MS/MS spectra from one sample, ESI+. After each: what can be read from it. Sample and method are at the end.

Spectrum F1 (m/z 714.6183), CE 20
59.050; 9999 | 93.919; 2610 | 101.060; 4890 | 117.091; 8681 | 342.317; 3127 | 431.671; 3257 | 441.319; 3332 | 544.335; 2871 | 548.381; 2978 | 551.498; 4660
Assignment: Ion formula probably C47H81NNaO2+. This ion alone may not settle the call. Elutes at 18.7 min.

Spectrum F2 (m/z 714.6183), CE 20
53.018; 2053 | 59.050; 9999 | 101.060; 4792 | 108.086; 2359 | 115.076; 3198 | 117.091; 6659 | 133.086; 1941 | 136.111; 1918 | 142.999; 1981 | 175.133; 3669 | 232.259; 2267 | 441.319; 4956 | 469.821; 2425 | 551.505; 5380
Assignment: Ion formula probably C47H81NNaO2+. This ion alone may not settle the call. Elutes at 18.8 min.

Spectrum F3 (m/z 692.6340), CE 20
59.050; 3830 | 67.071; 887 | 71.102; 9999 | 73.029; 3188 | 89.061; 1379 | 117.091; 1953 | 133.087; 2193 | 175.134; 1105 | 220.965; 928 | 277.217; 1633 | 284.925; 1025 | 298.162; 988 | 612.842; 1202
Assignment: Ion formula probably C47H82NO2+. A better scan would help confirm this. Some main peaks are unassigned, so the spectrum may be mixed. Elutes at 18.8 min.

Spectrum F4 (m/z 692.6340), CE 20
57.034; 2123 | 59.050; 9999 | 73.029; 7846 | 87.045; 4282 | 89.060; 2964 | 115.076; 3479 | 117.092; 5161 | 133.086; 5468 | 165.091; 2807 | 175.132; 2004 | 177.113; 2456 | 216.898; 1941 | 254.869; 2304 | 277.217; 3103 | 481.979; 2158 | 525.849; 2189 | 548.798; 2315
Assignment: Ion formula probably C47H82NO2+. Elutes at 18.8 min.
Candidates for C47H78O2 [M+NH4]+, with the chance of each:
- CCCCCC=CCC=CCC=CCCCCC(=O)OC1CCC2(C)C(=CCC3C2CCC2(C)C(C(C)CCC(CC)C(C)C)CCC32)C1 0.06
- CCCCCC=CCC=CCC=CCC=CCCCC(=O)OC1CCC2(C)C(CCC3C2CCC2(C)C(C(C)CCCC(C)C)CCC32)C1 0.05
- none of these 0.89

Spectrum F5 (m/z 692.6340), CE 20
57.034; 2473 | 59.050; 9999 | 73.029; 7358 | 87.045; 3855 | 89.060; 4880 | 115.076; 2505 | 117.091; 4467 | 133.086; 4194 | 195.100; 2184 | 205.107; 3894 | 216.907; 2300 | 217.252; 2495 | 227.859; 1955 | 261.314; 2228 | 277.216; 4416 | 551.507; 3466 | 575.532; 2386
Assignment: Ion formula probably C47H82NO2+. Class: Steroids and steroid derivatives. A better scan would help confirm this. Elutes at 18.7 min.

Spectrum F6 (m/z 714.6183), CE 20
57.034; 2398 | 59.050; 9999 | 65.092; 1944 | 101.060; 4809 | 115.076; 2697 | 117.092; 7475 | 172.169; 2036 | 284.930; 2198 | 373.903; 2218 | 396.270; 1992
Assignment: Ion formula probably C47H81NNaO2+. This ion alone may not settle the call. Elutes at 18.8 min.

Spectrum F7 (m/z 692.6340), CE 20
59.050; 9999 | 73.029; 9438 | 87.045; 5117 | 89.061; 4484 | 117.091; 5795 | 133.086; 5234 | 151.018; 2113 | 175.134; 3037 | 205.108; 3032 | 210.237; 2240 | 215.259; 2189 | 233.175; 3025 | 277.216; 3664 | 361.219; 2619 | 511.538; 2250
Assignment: Ion formula probably C47H82NO2+. Elutes at 18.7 min.

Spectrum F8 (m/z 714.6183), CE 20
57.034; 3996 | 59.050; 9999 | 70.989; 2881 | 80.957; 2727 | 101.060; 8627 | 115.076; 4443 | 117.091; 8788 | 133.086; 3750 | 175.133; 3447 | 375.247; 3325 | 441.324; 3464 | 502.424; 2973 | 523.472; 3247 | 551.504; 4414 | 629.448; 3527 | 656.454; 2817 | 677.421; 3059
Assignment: Ion formula probably C47H81NNaO2+. This ion alone may not settle the call. Elutes at 18.7 min.

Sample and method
Sample origin: Homo sapiens
Instrument: Thermo Q Exactive Plus Orbitrap
Clinical group: obese
Material: adipose tissue
Sample: depot location: Visceral
Title: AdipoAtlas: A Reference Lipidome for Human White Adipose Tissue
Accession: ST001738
